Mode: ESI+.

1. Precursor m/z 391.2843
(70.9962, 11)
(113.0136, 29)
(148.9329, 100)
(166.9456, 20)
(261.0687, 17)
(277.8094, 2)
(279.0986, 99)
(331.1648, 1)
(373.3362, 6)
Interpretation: Best ion formula, uncertain: C24H39O4+. This scan alone may not settle the call. Much of the strong signal is not assigned to this ion. Elutes at 81.7 min.

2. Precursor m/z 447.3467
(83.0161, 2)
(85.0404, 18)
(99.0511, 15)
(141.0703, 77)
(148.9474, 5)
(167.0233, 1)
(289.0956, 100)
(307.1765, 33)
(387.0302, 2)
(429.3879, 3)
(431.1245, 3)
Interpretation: By mass alone: 141.0703 C11H9+, 85.0404 C3H5N2O+. Elutes at 81.7 min.

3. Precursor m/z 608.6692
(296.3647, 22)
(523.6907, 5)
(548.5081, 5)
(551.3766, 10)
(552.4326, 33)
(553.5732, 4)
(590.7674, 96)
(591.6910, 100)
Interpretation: Reads as inorganic or metal-containing ion. Elutes at 81.8 min.

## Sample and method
Species: Homo sapiens
Acquired on: LTQ Orbitrap Velos
Material: primary lung fibroblasts
Treatment: mock infection (no virus)
Time: 12 h
Method: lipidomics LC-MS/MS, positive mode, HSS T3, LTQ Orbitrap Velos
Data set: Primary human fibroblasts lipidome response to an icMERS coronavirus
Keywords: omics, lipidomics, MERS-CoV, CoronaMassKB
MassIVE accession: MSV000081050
